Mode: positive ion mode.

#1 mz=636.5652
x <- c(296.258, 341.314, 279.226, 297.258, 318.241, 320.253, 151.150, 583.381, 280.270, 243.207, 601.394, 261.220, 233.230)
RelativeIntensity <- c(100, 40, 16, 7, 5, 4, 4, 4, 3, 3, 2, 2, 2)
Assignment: Tentative composition C38H74N3O4+. Another ion of the same compound would help confirm this. Estimated probability 0.85. RT 429 s.
Peaks: 320.253 C15H34N3O4+ | 318.241 C15H32N3O4+ | 297.258 C22H33+ | 296.258 C18H34NO2+ | 279.226 C13H31N2O4+

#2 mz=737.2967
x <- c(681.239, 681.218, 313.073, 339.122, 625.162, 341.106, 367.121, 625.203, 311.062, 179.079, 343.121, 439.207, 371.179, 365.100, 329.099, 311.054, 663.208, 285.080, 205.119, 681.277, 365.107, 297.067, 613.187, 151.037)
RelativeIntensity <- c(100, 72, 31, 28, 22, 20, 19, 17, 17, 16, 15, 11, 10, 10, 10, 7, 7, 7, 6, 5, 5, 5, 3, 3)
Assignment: Formula candidates: C39H49N2O8S2+, score 0.15. RT 435 s.

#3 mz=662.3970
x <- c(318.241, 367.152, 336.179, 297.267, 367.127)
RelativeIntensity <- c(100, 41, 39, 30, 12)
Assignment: [M+Na]+ of C33H57N3O9; a weak lead is Enniatin B, CC(C)C1OC(=O)C(C(C)C)N(C)C(=O)C(C(C)C)OC(=O)C(C(C)C)N(C)C(=O)C(C(C)C)OC(=O)C(C(C)C)N(C)C1=O or something close to it. Class: Peptidomimetics. Estimated probability 0.67. RT 439 s.
Peaks: 367.152 C17H23N2O7+ | 367.127 C17H21NO8+•
Chance of each structure for C33H57N3O9 [M+Na]+: Enniatin B, CC(C)C1OC(=O)C(C(C)C)N(C)C(=O)C(C(C)C)OC(=O)C(C(C)C)N(C)C(=O)C(C(C)C)OC(=O)C(C(C)C)N(C)C1=O, p=0.48 | none of these, p=0.52

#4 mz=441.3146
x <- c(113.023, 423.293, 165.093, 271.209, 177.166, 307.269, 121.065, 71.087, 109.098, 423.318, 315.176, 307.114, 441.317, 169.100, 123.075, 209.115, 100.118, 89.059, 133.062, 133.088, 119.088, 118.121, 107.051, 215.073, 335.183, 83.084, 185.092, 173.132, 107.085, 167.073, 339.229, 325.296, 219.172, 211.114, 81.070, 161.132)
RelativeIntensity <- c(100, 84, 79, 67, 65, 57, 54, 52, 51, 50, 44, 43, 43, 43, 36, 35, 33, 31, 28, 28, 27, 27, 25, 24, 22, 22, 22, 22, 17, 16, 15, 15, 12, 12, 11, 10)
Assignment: Fragments with one fitting formula: 161.132 C12H17+, 107.085 C8H11+, 89.059 C4H9O2+, 81.070 C6H9+. Possible markers: 89.059 (polyethylene glycol unit). RT 463 s.

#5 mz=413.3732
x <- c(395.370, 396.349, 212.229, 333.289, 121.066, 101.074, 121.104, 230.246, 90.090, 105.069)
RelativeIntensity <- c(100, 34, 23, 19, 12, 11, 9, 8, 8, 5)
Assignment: Tentative composition C24H49N2O3+. RT 467 s.

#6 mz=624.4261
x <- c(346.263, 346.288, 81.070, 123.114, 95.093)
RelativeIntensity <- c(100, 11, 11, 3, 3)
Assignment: Tentative composition C29H63NNaO11+. Another ion of the same compound would help confirm this. RT 469 s.

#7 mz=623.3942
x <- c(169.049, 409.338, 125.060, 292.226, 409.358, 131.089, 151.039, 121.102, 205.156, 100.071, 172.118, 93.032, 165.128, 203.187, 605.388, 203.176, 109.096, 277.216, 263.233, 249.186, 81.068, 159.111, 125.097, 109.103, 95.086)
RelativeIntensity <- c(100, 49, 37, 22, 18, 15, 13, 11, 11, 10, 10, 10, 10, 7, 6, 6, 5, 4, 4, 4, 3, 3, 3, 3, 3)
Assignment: Tentative composition C38H55O7+. Estimated probability 0.52. RT 474 s.
Peaks: 605.388 C38H53O6+ | 277.216 C18H29O2+ | 249.186 C16H25O2+ | 169.049 C8H9O4+ | 165.128 C11H17O+ | 151.039 C8H7O3+ | 125.060 C7H9O2+ | 121.102 C9H13+
Chance of each structure for C38H54O7 [M+H]+: C=C(C)C1CCC2(C(=O)O)CCC3(COC(=O)c4ccc(O)c(OC)c4)C(CCC4C5(C)CCC(O)C(C)(C)C5CCC43C)C12, p=0.14 | none of these, p=0.86

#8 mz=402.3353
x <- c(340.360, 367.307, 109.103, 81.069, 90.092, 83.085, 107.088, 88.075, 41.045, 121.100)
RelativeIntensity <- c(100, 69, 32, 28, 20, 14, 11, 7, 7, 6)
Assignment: Fragments with one fitting formula: 90.092 C4H12NO+, 88.075 C4H10NO+, 83.085 C6H11+. RT 474 s.

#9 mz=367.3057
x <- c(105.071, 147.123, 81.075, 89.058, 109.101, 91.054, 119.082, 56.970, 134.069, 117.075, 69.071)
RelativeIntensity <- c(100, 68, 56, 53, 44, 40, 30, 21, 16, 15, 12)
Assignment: Fragments with one fitting formula: 109.101 C8H13+, 91.054 C7H7+, 69.071 C5H9+. Possible markers: 91.054 (benzyl or tropylium). RT 475 s.

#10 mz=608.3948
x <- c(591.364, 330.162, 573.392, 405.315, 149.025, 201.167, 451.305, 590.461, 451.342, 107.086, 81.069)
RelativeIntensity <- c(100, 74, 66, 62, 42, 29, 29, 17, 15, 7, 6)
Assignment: Mass differences fit C8H13NO5 to 405.315. Fragments with one fitting formula: 107.086 C8H11+. RT 475 s.

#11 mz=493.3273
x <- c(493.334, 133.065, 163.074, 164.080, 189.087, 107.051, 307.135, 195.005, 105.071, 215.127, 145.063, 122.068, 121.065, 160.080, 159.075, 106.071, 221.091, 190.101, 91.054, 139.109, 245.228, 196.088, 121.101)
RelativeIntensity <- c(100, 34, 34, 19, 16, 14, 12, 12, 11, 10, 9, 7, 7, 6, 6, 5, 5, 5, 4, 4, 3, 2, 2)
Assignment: Fragments with one fitting formula: 121.101 C9H13+, 121.065 C8H9O+, 105.071 C8H9+, 91.054 C7H7+. RT 477 s.

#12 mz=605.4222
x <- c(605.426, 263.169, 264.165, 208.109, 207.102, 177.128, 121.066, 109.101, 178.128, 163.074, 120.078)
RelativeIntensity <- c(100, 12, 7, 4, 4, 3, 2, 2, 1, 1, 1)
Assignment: Ion formula C30H62NaO10+; adduct and structure open. Another ion of the same compound would help confirm this. RT 477 s.

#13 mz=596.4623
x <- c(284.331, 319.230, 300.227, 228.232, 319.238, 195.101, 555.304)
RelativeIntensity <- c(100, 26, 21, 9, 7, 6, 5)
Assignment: Tentative composition C36H63NNaO4+. Another ion of the same compound would help confirm this. Estimated probability 0.57. RT 480 s.
Peaks: 319.230 C23H29N+• | 284.331 C19H42N+ | 228.232 C14H30NO+ | 195.101 C11H15O3+

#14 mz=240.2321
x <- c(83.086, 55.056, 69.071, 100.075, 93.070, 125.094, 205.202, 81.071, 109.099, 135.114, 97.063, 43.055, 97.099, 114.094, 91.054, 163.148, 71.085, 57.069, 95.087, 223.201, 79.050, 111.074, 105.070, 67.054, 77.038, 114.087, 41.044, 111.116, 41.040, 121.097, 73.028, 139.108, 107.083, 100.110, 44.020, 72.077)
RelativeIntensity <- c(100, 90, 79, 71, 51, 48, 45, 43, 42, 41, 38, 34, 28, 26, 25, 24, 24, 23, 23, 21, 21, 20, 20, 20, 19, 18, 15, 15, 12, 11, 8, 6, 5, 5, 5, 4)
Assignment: Likely formula C15H29NO ([M+H]+, ion C15H30NO+). Estimated probability 0.82. RT 482 s.
Peaks: 163.148 C12H19+ | 111.116 C8H15+ | 105.070 C8H9+ | 100.075 C5H10NO+ | 95.087 C7H11+ | 93.070 C7H9+ | 91.054 C7H7+ | 83.086 C6H11+ | 81.071 C6H9+ | 77.038 C6H5+ | 71.085 C5H11+ | 69.071 C5H9+ | 67.054 C5H7+ | 57.069 C4H9+ | 43.055 C3H7+

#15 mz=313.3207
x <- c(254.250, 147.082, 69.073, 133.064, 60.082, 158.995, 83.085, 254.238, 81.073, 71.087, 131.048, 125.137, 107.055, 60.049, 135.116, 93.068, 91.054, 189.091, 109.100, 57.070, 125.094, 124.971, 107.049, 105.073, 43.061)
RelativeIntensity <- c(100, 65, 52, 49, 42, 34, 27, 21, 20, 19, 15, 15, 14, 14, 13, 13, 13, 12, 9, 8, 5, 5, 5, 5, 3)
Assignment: Tentative composition C19H41N2O+. This spectrum alone may not be enough to confirm it. RT 487 s.

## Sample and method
Source given for the study: unidentified soil organisms
MS platform: TripleTOF 5600
Material: soil
Method: positive mode, TripleTOF 5600
Project: Nitrogen deposition soil samples
MassIVE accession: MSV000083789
